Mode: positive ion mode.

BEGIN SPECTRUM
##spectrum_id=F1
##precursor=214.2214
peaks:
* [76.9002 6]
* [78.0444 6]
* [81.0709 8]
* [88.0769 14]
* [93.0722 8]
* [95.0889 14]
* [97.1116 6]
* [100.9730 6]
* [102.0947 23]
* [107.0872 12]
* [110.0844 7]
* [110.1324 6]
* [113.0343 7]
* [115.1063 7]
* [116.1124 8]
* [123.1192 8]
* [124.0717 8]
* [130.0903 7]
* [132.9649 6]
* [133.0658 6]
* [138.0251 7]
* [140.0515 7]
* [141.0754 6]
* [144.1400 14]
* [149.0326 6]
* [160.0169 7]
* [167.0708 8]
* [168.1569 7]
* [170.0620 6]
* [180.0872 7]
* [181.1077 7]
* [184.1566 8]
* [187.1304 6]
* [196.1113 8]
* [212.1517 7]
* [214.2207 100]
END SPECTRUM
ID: No annotation. Eluted at 405 s.

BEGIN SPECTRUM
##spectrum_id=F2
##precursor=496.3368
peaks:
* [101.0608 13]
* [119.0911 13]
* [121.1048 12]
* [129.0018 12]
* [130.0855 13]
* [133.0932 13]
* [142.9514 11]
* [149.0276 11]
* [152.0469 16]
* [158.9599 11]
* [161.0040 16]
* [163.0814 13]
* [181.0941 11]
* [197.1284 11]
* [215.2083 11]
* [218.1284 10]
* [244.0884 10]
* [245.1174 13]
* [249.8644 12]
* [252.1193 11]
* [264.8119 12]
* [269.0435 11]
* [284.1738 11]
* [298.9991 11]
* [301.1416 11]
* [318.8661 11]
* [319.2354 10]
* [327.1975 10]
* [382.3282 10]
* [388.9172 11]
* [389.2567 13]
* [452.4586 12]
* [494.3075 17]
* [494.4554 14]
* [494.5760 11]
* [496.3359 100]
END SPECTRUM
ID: The ion is C24H51NO7P+. This scan alone may not settle the call. Eluted at 440 s.

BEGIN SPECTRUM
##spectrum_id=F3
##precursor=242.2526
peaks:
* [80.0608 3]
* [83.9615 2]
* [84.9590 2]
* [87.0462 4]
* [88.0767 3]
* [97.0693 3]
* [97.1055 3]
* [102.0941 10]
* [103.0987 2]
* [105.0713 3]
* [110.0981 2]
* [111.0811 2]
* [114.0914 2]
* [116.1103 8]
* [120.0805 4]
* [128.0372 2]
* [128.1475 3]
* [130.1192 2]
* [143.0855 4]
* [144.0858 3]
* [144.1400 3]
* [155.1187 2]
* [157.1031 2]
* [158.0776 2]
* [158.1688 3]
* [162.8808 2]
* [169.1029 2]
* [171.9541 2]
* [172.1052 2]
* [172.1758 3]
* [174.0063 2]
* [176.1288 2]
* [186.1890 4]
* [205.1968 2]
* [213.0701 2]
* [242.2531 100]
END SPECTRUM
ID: Neutral losses: C4H8 to 186.1890. Eluted at 451 s.

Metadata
Source given for the study: environmental samples
Instrument: maXis
Study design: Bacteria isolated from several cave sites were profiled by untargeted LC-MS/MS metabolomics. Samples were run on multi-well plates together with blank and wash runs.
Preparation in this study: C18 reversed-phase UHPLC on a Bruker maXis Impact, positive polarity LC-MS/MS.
Setting: cave
Material: bacterial isolate
Project: Cave Bacteria Metabolic Profiling
MassIVE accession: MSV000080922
